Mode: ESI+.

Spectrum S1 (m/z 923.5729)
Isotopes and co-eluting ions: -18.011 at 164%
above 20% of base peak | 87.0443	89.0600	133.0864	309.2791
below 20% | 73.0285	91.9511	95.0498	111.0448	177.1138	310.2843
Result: By mass alone: 89.0600 C4H9O2+, 87.0443 C4H7O2+, 73.0285 C3H5O2+. Often a marker: 89.0600 (polyethylene glycol unit); isomers are possible. Observed at 2.9 min. Energy setting: 27.5.

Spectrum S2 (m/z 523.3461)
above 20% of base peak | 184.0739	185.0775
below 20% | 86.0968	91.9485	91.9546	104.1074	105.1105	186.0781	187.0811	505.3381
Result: By mass alone: 104.1074 C5H14NO+, 86.0968 C5H12N+. Often a marker: 104.1074 (choline); isomers are possible. Observed at 2.9 min. Energy setting: 27.5.

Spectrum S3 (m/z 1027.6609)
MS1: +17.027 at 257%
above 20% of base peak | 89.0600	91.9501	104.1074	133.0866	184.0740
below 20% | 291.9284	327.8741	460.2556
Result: By mass alone: 104.1074 C5H14NO+, 89.0600 C4H9O2+. Often a marker: 104.1074 (choline), 89.0600 (polyethylene glycol unit); isomers are possible. Observed at 2.9 min. Energy setting: 27.5.

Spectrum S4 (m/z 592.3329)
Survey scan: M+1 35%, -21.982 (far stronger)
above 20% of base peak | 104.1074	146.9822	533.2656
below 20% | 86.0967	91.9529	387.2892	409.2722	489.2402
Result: A weak lead: LPC 22:5, C30H52NO7P, [M+Na]+. Estimated probability 0.57. Observed at 3.0 min. Energy setting: 27.5.

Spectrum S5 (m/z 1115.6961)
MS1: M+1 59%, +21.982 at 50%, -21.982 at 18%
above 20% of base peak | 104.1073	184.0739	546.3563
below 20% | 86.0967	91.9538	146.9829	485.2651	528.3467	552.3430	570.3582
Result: Tentative composition C56H104N2NaO14P2+. The selected precursor is its M+2 isotope peak. Estimated probability 0.80. Observed at 3.0 min. Energy setting: 27.5.

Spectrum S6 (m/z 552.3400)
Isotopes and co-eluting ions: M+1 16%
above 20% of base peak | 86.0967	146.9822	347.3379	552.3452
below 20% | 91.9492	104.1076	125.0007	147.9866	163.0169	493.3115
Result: By mass alone: 104.1076 C5H14NO+, 86.0967 C5H12N+. Often a marker: 104.1076 (choline); isomers are possible. Observed at 3.0 min. Energy setting: 27.5.

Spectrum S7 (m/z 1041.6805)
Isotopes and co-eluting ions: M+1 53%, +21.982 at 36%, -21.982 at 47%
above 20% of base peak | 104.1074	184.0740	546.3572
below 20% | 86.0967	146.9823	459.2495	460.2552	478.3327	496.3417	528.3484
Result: By mass alone: 104.1074 C5H14NO+, 86.0967 C5H12N+. Often a marker: 104.1074 (choline); isomers are possible. Observed at 3.0 min. Energy setting: 27.5.

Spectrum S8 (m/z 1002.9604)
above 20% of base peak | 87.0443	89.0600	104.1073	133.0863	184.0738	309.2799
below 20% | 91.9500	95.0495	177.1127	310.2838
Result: By mass alone: 104.1073 C5H14NO+, 89.0600 C4H9O2+, 87.0443 C4H7O2+. Often a marker: 104.1073 (choline), 89.0600 (polyethylene glycol unit); isomers are possible. Observed at 3.0 min. Energy setting: 27.5.

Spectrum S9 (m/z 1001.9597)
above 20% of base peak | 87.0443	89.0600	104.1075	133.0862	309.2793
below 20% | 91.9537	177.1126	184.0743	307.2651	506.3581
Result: By mass alone: 104.1075 C5H14NO+, 89.0600 C4H9O2+, 87.0443 C4H7O2+. Often a marker: 104.1075 (choline), 89.0600 (polyethylene glycol unit); isomers are possible. Observed at 3.1 min. Energy setting: 27.5.

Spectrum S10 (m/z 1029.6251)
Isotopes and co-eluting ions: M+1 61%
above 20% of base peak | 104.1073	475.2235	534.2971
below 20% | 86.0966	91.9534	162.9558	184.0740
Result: Tentative composition C48H100KN2O14P2+. This ion alone may not settle the call. Estimated probability 0.88. Observed at 3.1 min. Energy setting: 27.5.

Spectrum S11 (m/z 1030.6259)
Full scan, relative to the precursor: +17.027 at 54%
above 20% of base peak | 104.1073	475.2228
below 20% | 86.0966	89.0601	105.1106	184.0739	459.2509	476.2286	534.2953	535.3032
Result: By mass alone: 104.1073 C5H14NO+, 89.0601 C4H9O2+, 86.0966 C5H12N+. Often a marker: 104.1073 (choline); isomers are possible. Observed at 3.1 min. Energy setting: 27.5.

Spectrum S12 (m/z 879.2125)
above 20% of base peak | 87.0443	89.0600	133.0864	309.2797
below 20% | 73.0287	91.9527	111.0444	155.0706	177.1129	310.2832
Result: By mass alone: 89.0600 C4H9O2+, 87.0443 C4H7O2+, 73.0287 C3H5O2+. Often a marker: 89.0600 (polyethylene glycol unit); isomers are possible. Observed at 3.1 min. Energy setting: 27.5.

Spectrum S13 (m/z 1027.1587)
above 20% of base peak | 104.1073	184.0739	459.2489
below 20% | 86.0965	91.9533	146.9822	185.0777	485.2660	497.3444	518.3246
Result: By mass alone: 104.1073 C5H14NO+, 86.0965 C5H12N+. Often a marker: 104.1073 (choline); isomers are possible. The spectrum may be mixed. Observed at 3.1 min. Energy setting: 27.5.

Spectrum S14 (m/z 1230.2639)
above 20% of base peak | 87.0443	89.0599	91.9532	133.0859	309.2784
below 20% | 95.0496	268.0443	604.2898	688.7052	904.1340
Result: By mass alone: 89.0599 C4H9O2+, 87.0443 C4H7O2+. Often a marker: 89.0599 (polyethylene glycol unit); isomers are possible. Observed at 3.1 min. Energy setting: 27.5.

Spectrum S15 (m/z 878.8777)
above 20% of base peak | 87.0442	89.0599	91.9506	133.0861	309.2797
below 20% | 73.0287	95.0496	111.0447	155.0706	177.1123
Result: By mass alone: 89.0599 C4H9O2+, 87.0442 C4H7O2+, 73.0287 C3H5O2+. Often a marker: 89.0599 (polyethylene glycol unit); isomers are possible. The spectrum may be mixed. Observed at 3.1 min. Energy setting: 27.5.

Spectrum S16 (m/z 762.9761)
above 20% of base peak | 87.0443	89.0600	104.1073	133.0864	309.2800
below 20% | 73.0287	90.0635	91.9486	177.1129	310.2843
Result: By mass alone: 104.1073 C5H14NO+, 89.0600 C4H9O2+, 87.0443 C4H7O2+. Often a marker: 104.1073 (choline), 89.0600 (polyethylene glycol unit); isomers are possible. Observed at 3.1 min. Energy setting: 27.5.

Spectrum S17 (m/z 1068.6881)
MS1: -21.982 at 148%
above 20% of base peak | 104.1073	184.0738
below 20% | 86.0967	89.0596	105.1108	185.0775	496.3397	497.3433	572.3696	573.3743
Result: By mass alone: 104.1073 C5H14NO+, 89.0596 C4H9O2+, 86.0967 C5H12N+. Often a marker: 104.1073 (choline); isomers are possible. Observed at 3.1 min. Energy setting: 27.5.

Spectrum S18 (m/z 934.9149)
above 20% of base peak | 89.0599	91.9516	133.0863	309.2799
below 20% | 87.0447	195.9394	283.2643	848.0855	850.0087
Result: By mass alone: 89.0599 C4H9O2+, 87.0447 C4H7O2+. Often a marker: 89.0599 (polyethylene glycol unit); isomers are possible. Observed at 3.1 min. Energy setting: 27.5.

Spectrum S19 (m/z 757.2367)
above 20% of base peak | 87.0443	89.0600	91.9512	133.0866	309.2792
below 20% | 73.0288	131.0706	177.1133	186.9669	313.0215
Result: By mass alone: 89.0600 C4H9O2+, 87.0443 C4H7O2+, 73.0288 C3H5O2+. Often a marker: 89.0600 (polyethylene glycol unit); isomers are possible. Observed at 3.1 min. Energy setting: 27.5.

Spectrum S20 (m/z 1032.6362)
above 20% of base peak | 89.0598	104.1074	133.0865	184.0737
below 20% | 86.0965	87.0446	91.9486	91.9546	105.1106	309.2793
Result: By mass alone: 104.1074 C5H14NO+, 89.0598 C4H9O2+, 87.0446 C4H7O2+. Often a marker: 104.1074 (choline), 89.0598 (polyethylene glycol unit); isomers are possible. Observed at 3.1 min. Energy setting: 27.5.

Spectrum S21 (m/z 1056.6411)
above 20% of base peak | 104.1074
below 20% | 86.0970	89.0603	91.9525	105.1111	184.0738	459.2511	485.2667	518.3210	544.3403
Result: By mass alone: 104.1074 C5H14NO+, 89.0603 C4H9O2+, 86.0970 C5H12N+. Often a marker: 104.1074 (choline); isomers are possible. The spectrum may be mixed. Observed at 3.2 min. Energy setting: 27.5.

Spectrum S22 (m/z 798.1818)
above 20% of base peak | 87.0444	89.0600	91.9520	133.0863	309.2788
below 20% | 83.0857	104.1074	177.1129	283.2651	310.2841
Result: By mass alone: 104.1074 C5H14NO+, 89.0600 C4H9O2+, 87.0444 C4H7O2+. Often a marker: 104.1074 (choline), 89.0600 (polyethylene glycol unit); isomers are possible. Observed at 3.2 min. Energy setting: 27.5.

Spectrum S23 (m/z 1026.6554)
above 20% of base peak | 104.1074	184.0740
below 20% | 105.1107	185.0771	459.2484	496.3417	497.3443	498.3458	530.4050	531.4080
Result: By mass alone: 104.1074 C5H14NO+. Often a marker: 104.1074 (choline); isomers are possible. The spectrum may be mixed. Observed at 3.2 min. Energy setting: 27.5.

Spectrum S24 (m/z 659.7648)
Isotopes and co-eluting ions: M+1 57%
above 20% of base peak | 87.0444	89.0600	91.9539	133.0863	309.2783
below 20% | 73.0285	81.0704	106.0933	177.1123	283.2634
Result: By mass alone: 89.0600 C4H9O2+, 87.0444 C4H7O2+, 81.0704 C6H9+. Often a marker: 89.0600 (polyethylene glycol unit); isomers are possible. Observed at 3.2 min. Energy setting: 27.5.

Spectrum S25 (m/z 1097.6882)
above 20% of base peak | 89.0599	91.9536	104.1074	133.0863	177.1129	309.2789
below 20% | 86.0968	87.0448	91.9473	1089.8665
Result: By mass alone: 104.1074 C5H14NO+, 89.0599 C4H9O2+, 87.0448 C4H7O2+. Often a marker: 104.1074 (choline), 89.0599 (polyethylene glycol unit); isomers are possible. Observed at 3.2 min. Energy setting: 27.5.

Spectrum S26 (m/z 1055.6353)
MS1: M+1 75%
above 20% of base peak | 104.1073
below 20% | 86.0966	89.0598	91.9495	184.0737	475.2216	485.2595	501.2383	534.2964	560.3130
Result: By mass alone: 104.1073 C5H14NO+, 89.0598 C4H9O2+, 86.0966 C5H12N+. Often a marker: 104.1073 (choline); isomers are possible. Observed at 3.3 min. Energy setting: 27.5.

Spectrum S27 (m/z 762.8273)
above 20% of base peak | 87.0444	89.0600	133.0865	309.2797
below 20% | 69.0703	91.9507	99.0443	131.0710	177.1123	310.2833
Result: By mass alone: 89.0600 C4H9O2+, 87.0444 C4H7O2+, 69.0703 C5H9+. Often a marker: 89.0600 (polyethylene glycol unit); isomers are possible. Observed at 3.3 min. Energy setting: 27.5.

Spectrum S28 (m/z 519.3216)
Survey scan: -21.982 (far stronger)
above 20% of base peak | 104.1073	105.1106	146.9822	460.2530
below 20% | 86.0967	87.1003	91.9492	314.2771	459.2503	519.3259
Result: A weak lead: LPC 16:0, C24H50NO7P, [M+Na]+. The selected precursor is its M+1 isotope peak. Estimated probability 0.61. Observed at 3.3 min. Energy setting: 27.5.

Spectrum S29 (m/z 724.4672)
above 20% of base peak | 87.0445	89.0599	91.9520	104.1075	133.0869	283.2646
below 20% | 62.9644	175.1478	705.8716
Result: Tentative composition C32H70NO16+. This spectrum alone may not be enough to confirm it. Estimated probability 0.56. Observed at 3.3 min. Energy setting: 27.5.

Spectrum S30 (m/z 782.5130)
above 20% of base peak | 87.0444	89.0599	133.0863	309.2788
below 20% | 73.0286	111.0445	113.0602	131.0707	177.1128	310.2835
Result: By mass alone: 89.0599 C4H9O2+, 87.0444 C4H7O2+, 73.0286 C3H5O2+. Often a marker: 89.0599 (polyethylene glycol unit); isomers are possible. The spectrum may be mixed. Observed at 3.3 min. Energy setting: 27.5.

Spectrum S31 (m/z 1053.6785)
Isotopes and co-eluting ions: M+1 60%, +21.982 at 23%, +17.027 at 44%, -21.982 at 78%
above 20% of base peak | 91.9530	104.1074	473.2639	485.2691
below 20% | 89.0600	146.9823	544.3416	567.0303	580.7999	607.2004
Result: By mass alone: 104.1074 C5H14NO+, 89.0600 C4H9O2+. Often a marker: 104.1074 (choline), 89.0600 (polyethylene glycol unit); isomers are possible. Observed at 3.5 min. Energy setting: 27.5.

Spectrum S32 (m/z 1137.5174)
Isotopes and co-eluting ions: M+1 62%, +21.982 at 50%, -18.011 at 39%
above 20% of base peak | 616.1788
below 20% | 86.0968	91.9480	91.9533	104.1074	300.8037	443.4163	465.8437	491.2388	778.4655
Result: By mass alone: 104.1074 C5H14NO+, 86.0968 C5H12N+. Often a marker: 104.1074 (choline); isomers are possible. Observed at 3.6 min. Energy setting: 27.5.

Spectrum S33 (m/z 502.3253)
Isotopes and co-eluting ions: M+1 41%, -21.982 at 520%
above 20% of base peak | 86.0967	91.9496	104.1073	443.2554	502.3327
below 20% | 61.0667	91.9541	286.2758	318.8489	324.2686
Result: Losses from the precursor: C3H9N to 443.2554. Likely formula C24H50NO6P ([M+Na]+, ion C24H50NNaO6P+). Likely class: Glycerophospholipids. Estimated probability 0.95. Observed at 3.6 min. Energy setting: 27.5.

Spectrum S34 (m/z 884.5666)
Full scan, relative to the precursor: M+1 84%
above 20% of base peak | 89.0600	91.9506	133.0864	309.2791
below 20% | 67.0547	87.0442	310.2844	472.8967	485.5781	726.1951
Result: By mass alone: 89.0600 C4H9O2+, 87.0442 C4H7O2+, 67.0547 C5H7+. Often a marker: 89.0600 (polyethylene glycol unit); isomers are possible. Observed at 3.7 min. Energy setting: 27.5.

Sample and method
Sample origin: Mus musculus
Instrument: Thermo Q Exactive Orbitrap
This injection: medium: high-fat diet; treatment: vehicle; material: blood plasma; diet: HFD; chromatography: Reversed phase; Thermo Acclaim C30 (150 x 2.1mm,3um)
Title: Diet modulates the protective effects of dimethyl fumarate mediated by the immunometabolic neutrophil receptor HCA2 - Lipidomics
